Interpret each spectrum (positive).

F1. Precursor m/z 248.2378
m/z 248.237 rel_int 100 ion precursor
m/z 91.054 rel_int 85 ion C7H7+
m/z 156.175 rel_int 16 ion C10H22N+
m/z 92.057 rel_int 5
Annotation: [M]+ of C17H30N; best candidate, uncertain: Benzyl-dimethyl-octylammonium, CCCCCCCC[N+](C)(C)Cc1ccccc1. Elutes at 7.8 min.
Possible structures for C17H30N [M]+ (probability): Benzyl-dimethyl-octylammonium, CCCCCCCC[N+](C)(C)Cc1ccccc1 0.64; other 0.36

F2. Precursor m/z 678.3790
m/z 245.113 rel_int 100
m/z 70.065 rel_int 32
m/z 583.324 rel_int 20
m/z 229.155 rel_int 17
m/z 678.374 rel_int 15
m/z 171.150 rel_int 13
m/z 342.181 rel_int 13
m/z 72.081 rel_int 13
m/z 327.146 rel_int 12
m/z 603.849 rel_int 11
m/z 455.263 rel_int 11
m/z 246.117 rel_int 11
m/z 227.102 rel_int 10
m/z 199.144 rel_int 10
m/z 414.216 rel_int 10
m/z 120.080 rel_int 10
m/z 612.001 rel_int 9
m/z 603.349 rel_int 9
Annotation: Small ions: 171.150 C9H19N2O+, 72.081 C4H10N+, 70.065 C4H8N+. Elutes at 8.0 min.

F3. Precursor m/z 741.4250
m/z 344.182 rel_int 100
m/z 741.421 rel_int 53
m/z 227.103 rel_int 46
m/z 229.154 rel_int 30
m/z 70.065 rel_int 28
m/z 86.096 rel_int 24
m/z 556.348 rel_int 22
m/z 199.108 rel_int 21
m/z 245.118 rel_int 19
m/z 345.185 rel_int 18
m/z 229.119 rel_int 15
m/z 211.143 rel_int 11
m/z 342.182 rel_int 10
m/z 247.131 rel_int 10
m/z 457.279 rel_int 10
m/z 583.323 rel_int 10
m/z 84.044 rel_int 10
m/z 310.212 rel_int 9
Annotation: Small ions: 86.096 C5H12N+, 84.044 C4H6NO+, 70.065 C4H8N+. Elutes at 8.2 min.

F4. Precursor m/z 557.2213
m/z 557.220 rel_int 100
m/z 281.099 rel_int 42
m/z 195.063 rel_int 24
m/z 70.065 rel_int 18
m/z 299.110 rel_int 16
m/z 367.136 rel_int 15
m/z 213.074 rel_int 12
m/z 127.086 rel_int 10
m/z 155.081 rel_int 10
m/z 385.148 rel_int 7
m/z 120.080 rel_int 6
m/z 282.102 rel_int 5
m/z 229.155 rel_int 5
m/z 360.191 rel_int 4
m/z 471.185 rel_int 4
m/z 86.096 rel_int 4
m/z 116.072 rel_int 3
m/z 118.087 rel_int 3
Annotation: Small ions: 155.081 C7H11N2O2+, 127.086 C6H11N2O+, 86.096 C5H12N+, 70.065 C4H8N+. Elutes at 8.3 min.

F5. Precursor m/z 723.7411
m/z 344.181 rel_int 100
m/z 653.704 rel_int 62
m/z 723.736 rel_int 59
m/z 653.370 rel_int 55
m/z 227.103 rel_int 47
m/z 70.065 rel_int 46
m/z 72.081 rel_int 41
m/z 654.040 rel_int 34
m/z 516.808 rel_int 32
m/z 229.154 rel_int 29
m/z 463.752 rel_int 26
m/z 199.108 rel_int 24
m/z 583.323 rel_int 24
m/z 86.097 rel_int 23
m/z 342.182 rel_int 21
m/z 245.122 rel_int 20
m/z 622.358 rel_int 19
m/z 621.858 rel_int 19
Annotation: Small ions: 86.097 C5H12N+, 72.081 C4H10N+, 70.065 C4H8N+. Elutes at 8.4 min.

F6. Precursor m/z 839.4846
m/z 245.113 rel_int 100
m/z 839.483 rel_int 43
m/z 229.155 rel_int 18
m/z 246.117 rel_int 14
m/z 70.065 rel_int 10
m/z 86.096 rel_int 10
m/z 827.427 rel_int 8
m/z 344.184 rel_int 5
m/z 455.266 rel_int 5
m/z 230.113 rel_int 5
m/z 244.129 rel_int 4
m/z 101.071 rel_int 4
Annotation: Small ions: 86.096 C5H12N+, 70.065 C4H8N+. Elutes at 8.5 min.

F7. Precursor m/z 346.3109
m/z 346.310 rel_int 100 ion precursor
m/z 91.054 rel_int 86 ion C7H7+
m/z 254.248 rel_int 28 ion C16H32NO+
m/z 116.070 rel_int 15
m/z 70.065 rel_int 11 ion C4H8N+
m/z 335.152 rel_int 9
m/z 105.034 rel_int 8 ion C7H5O+
m/z 250.060 rel_int 6
m/z 92.057 rel_int 6
m/z 256.264 rel_int 6 ion C16H34NO+
m/z 110.072 rel_int 5
m/z 255.252 rel_int 5
m/z 268.073 rel_int 5
m/z 86.096 rel_int 4 ion C5H12N+
Annotation: C23H40NO+; most likely C23H40NO as [M]+. No structure assigned. Elutes at 9.7 min.
Possible structures for C23H40NO [M]+ (probability): CC(=O)CCCCCCCCCCCC[N+](C)(C)Cc1ccccc1 0.51; other 0.49

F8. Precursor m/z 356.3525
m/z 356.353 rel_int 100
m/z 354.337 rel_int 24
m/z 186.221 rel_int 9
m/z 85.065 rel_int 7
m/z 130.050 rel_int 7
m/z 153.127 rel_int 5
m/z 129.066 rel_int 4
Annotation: C22H46NO2+; most likely C22H45NO2 as [M+H]+. No structure assigned. Elutes at 10.2 min.

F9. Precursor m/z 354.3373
m/z 354.336 rel_int 100 ion precursor
m/z 169.122 rel_int 75 ion C10H17O2+
m/z 127.075 rel_int 42 ion C7H11O2+
m/z 151.111 rel_int 15 ion C10H15O+
m/z 81.070 rel_int 15 ion C6H9+
m/z 170.126 rel_int 12
m/z 123.080 rel_int 9 ion C8H11O+
m/z 310.097 rel_int 9
m/z 71.049 rel_int 9 ion C4H7O+
m/z 109.065 rel_int 9 ion C7H9O+
m/z 85.028 rel_int 8 ion C4H5O2+
m/z 186.222 rel_int 7 ion C12H28N+
m/z 282.102 rel_int 6
m/z 128.079 rel_int 4
m/z 188.071 rel_int 4
m/z 99.080 rel_int 3 ion C6H11O+
m/z 159.092 rel_int 3
m/z 107.086 rel_int 3
Annotation: Tentative composition C22H44NO2+. Elutes at 10.3 min.

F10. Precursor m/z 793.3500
m/z 155.070 rel_int 100 ion C8H11O3+
m/z 69.033 rel_int 48 ion C4H5O+
m/z 345.154 rel_int 24 ion C16H25O8+
m/z 431.190 rel_int 21 ion C20H31O10+
m/z 241.107 rel_int 17 ion C12H17O5+
m/z 173.081 rel_int 15 ion C8H13O4+
m/z 259.118 rel_int 15 ion C12H19O6+
m/z 517.228 rel_int 12 ion C24H37O12+
m/z 327.145 rel_int 10 ion C16H23O7+
m/z 87.044 rel_int 10 ion C4H7O2+
m/z 449.202 rel_int 8 ion C20H33O11+
m/z 156.074 rel_int 8
m/z 707.312 rel_int 7 ion C32H51O17+
m/z 363.165 rel_int 6 ion C16H27O9+
m/z 603.261 rel_int 5
m/z 346.158 rel_int 4
m/z 535.239 rel_int 4
m/z 793.348 rel_int 4 ion precursor
Annotation: Likely CC(O)CC(=O)OC(C)CC(=O)OC(C)CC(=O)OC(C)CC(=O)OC(C)CC(=O)OC(C)CC(=O)OC(C)CC(=O)OC(C)CC(=O)OC(C)CC(=O)O (C36H56O19, [M+H]+). Elutes at 10.4 min.
Possible structures for C36H56O19 [M+H]+ (probability): CC(O)CC(=O)OC(C)CC(=O)OC(C)CC(=O)OC(C)CC(=O)OC(C)CC(=O)OC(C)CC(=O)OC(C)CC(=O)OC(C)CC(=O)OC(C)CC(=O)O 0.71; other 0.29

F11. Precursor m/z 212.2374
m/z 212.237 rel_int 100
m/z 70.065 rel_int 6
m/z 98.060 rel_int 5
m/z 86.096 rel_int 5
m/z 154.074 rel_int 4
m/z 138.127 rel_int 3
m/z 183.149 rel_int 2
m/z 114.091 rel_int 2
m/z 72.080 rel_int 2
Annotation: Ion formula C14H30N+; adduct and structure open. Elutes at 11.1 min.

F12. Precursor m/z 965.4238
m/z 155.070 rel_int 100 ion C8H11O3+
m/z 69.033 rel_int 31 ion C4H5O+
m/z 241.107 rel_int 15 ion C12H17O5+
m/z 173.080 rel_int 12 ion C8H13O4+
m/z 517.227 rel_int 10 ion C24H37O12+
m/z 431.192 rel_int 10 ion C20H31O10+
m/z 345.154 rel_int 10 ion C16H25O8+
m/z 259.118 rel_int 9 ion C12H19O6+
m/z 156.073 rel_int 9
m/z 603.264 rel_int 7 ion C28H43O14+
m/z 327.144 rel_int 7 ion C16H23O7+
m/z 965.424 rel_int 7 ion precursor
m/z 689.299 rel_int 5 ion C32H49O16+
m/z 87.044 rel_int 5 ion C4H7O2+
m/z 879.384 rel_int 4 ion C40H63O21+
m/z 449.203 rel_int 4 ion C20H33O11+
m/z 413.179 rel_int 4
m/z 535.237 rel_int 3
Annotation: C44H69O23+; most likely C44H68O23 as [M+H]+. No structure assigned. Elutes at 11.5 min.
Possible structures for C44H68O23 [M+H]+ (probability): CC(O)CC(=O)OC(C)CC(=O)OC(C)CC(=O)OC(C)CC(=O)OC(C)CC(=O)OC(C)CC(=O)OC(C)CC(=O)OC(C)CC(=O)OC(C)CC(=O)OC(C)CC(=O)OC(C)CC(=O)O (in silico) 0.16; other 0.84

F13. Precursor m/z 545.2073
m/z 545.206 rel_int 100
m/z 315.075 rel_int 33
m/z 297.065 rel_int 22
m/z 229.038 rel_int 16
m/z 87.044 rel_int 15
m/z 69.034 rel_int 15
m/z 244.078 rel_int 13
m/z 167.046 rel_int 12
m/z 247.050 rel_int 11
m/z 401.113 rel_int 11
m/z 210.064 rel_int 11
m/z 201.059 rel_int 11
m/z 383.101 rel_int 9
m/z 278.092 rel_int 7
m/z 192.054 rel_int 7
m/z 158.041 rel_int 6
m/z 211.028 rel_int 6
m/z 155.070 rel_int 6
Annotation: Small ions: 87.044 C4H7O2+, 69.034 C4H5O+. Elutes at 11.9 min.

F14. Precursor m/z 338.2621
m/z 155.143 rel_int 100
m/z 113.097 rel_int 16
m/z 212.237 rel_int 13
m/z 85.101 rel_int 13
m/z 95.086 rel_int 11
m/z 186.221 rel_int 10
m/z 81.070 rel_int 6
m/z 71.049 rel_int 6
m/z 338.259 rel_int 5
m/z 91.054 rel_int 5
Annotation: Small ions: 113.097 C7H13O+, 95.086 C7H11+, 91.054 C7H7+, 85.101 C6H13+, 81.070 C6H9+, 71.049 C4H7O+. Elutes at 12.0 min.

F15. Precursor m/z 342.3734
m/z 342.373 rel_int 100 ion precursor
m/z 186.222 rel_int 25 ion C12H28N+
m/z 184.206 rel_int 18 ion C12H26N+
m/z 187.225 rel_int 4
m/z 202.217 rel_int 4 ion C12H28NO+
m/z 340.358 rel_int 4
m/z 185.209 rel_int 3
m/z 155.144 rel_int 2 ion C10H19O+
m/z 83.085 rel_int 2 ion C6H11+
Annotation: Ion formula C22H48NO+; adduct and structure open. A better scan would help confirm this. Elutes at 12.3 min.

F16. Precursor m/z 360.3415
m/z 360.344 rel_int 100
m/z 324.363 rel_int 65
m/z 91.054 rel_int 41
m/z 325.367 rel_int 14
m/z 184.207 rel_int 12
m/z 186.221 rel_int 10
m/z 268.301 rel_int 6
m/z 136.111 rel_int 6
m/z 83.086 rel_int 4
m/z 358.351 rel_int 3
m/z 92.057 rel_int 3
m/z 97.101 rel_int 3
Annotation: Small ions: 136.111 C9H14N+, 91.054 C7H7+. Elutes at 12.9 min.

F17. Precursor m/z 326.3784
m/z 326.378 rel_int 100 ion precursor
m/z 186.221 rel_int 23 ion C12H28N+
m/z 187.224 rel_int 4
Annotation: [M]+ of C22H48N: Didecyl-dimethylammonium, CCCCCCCCCC[N+](C)(C)CCCCCCCCCC, or an isomer much like it. Elutes at 15.9 min.
Possible structures for C22H48N [M]+ (probability): Didecyl-dimethylammonium, CCCCCCCCCC[N+](C)(C)CCCCCCCCCC 0.48; other 0.52

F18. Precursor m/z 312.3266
m/z 312.326 rel_int 100 ion precursor
m/z 172.169 rel_int 32 ion C10H22NO+
m/z 310.310 rel_int 11
m/z 88.076 rel_int 5 ion C4H10NO+
m/z 102.091 rel_int 5 ion C5H12NO+
Annotation: [M+H]+ of C20H41NO; a weak lead is N-decyldecanamide, CCCCCCCCCCNC(=O)CCCCCCCCC or something close to it. Class: Fatty Acyls. Elutes at 16.4 min.
Possible structures for C20H41NO [M+H]+ (probability): N-decyldecanamide, CCCCCCCCCCNC(=O)CCCCCCCCC 0.69; other 0.31

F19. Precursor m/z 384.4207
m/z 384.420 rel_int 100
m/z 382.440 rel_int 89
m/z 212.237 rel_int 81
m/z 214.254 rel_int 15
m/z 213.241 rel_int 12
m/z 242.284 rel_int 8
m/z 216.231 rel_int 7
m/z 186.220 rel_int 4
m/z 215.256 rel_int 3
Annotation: Tentative composition C25H54NO+. Elutes at 16.7 min.

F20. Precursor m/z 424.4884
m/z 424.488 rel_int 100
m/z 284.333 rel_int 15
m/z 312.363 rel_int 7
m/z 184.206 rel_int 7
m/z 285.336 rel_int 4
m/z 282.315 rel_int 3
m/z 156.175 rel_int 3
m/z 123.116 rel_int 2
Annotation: C29H62N+; most likely C29H62N as [M]+. No structure assigned. Elutes at 17.5 min.

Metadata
Acquired on: impact
Run type: blank
Study: Burkholderia trimethoprim LB
